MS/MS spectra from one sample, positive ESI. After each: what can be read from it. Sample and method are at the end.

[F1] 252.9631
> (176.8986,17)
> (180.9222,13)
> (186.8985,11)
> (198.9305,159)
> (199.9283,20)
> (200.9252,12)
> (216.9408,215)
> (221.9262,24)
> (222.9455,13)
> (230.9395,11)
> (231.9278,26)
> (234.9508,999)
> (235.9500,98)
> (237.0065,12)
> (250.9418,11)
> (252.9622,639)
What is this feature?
Reads as inorganic or metal-containing ion. Retention 47 s.

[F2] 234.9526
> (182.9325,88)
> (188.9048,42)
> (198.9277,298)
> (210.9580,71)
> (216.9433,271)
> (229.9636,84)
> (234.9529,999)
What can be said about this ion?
Reads as inorganic or metal-containing ion. This scan alone may not settle the call. Retention 49 s.

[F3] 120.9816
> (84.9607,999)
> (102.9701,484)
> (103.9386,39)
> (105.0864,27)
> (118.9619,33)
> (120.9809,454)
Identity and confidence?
Reads as inorganic or metal-containing ion. This scan alone may not settle the call. Retention 50 s.

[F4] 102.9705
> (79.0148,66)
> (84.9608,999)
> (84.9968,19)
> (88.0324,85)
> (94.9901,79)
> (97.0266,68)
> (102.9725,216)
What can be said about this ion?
Reads as inorganic or metal-containing ion. This scan alone may not settle the call. Retention 52 s.

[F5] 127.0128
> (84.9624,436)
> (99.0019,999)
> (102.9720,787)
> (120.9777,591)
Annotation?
Reads as inorganic or metal-containing ion. Retention 53 s.

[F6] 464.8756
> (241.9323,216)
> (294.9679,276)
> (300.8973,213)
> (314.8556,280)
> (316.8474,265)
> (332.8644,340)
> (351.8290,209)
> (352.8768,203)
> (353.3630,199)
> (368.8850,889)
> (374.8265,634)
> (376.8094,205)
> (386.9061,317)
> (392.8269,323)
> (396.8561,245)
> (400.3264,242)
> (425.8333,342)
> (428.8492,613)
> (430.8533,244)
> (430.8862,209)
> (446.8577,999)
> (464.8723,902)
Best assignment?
Mass differences fit H2S to 430.8862. No confident formula. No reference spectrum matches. Retention 57 s.

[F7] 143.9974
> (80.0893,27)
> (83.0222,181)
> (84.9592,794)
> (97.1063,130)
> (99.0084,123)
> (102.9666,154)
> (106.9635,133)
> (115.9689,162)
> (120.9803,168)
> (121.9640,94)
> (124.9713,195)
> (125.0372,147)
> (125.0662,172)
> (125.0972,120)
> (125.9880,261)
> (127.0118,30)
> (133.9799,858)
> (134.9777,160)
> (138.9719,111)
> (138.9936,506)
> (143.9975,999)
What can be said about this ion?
Reads as inorganic or metal-containing ion. Retention 58 s.

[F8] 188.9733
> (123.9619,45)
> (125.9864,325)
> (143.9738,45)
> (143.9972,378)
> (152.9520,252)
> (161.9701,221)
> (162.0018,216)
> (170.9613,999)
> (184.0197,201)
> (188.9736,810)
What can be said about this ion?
Reads as inorganic or metal-containing ion. Retention 58 s.

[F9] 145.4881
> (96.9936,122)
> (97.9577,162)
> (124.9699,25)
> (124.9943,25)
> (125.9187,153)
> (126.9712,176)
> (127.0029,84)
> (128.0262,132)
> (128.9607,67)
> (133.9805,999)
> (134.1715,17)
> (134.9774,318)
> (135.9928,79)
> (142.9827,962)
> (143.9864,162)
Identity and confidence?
Reads as inorganic or metal-containing ion. Retention 63 s.

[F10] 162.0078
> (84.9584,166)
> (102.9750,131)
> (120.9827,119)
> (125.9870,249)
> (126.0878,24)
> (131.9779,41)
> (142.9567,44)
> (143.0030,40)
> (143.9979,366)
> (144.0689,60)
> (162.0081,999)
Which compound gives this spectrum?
Reads as inorganic or metal-containing ion. Retention 63 s.

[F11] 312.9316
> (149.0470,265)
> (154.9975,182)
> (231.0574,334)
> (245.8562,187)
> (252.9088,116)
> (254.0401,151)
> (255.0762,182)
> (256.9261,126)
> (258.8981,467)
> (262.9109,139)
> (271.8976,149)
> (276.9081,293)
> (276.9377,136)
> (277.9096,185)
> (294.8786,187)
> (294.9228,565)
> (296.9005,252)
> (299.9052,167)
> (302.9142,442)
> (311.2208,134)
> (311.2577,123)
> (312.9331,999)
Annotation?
Mass differences fit H2O to 294.9228, 2 H2O to 276.9081, 3 H2O to 258.8981, C2H4O2 to 252.9088. No confident formula. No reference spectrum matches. Retention 64 s.

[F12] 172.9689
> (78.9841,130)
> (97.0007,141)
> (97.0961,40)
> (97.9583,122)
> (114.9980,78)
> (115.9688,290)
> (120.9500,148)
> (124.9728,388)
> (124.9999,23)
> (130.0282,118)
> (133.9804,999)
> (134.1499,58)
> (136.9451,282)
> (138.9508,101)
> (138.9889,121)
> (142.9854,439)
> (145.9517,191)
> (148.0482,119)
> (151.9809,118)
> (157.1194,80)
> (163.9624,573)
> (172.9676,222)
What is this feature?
Reads as inorganic or metal-containing ion. Retention 65 s.

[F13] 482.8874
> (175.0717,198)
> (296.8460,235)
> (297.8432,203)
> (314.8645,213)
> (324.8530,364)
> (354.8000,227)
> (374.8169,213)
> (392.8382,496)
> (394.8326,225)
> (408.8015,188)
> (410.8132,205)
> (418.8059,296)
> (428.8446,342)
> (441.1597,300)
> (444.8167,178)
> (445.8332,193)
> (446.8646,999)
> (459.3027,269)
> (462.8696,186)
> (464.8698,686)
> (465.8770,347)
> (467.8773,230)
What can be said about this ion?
Mass differences fit 2 H2O to 446.8646. No confident formula. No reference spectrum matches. Retention 76 s.

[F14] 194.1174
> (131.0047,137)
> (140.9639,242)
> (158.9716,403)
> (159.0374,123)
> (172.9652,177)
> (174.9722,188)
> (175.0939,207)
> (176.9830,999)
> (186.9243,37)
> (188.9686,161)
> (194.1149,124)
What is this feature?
Ion formula probably C11H16NO2+. Some main peaks are unassigned, so the spectrum may be mixed. Retention 77 s.

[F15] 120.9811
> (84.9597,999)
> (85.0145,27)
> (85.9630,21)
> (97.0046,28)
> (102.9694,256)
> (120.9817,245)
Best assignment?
Mass differences fit H2O to 102.9694, 2 H2O to 84.9597. No confident formula. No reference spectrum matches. Retention 77 s.

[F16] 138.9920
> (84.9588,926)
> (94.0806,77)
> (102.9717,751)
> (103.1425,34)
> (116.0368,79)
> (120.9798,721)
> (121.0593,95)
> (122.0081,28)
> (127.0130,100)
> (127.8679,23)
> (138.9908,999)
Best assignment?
Reads as calcium adduct ion (CaCH7O5+). Retention 77 s.

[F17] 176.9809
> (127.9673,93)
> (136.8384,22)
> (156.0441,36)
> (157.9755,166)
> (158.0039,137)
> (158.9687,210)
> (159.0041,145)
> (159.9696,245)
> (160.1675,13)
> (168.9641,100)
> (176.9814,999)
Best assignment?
Reads as inorganic or metal-containing ion. This scan alone may not settle the call. Retention 78 s.

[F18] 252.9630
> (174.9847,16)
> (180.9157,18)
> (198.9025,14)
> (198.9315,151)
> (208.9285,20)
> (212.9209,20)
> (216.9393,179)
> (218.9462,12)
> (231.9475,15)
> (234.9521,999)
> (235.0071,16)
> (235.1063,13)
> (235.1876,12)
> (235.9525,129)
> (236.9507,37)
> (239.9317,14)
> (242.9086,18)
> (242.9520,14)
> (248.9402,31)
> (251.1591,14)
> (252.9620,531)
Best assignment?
Reads as inorganic or metal-containing ion. Retention 83 s.

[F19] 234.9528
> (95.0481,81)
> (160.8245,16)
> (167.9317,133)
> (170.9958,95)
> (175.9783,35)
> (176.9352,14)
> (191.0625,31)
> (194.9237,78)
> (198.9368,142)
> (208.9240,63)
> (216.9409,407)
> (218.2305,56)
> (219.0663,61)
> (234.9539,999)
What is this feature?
Reads as inorganic or metal-containing ion. This scan alone may not settle the call. Retention 83 s.

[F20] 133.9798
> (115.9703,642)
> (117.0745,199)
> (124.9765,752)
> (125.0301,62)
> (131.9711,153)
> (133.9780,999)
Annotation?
Reads as inorganic or metal-containing ion. This scan alone may not settle the call. Retention 85 s.

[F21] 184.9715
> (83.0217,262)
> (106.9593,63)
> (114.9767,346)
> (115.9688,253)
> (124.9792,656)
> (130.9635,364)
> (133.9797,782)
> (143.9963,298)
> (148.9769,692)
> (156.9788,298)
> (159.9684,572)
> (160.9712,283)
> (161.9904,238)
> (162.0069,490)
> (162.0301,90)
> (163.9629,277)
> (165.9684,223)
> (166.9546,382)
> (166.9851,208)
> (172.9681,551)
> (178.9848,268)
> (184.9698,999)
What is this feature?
Reads as inorganic or metal-containing ion. This scan alone may not settle the call. Retention 85 s.

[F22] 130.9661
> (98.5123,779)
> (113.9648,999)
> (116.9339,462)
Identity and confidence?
Reads as inorganic or metal-containing ion. This scan alone may not settle the call. Retention 88 s.

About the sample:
Acquired on: maXis
Method: C18 reverse phase, ESI positive, maXis
Run type: pooled QC
Title: Shiseido skin samples
Keywords: skin, beauty products
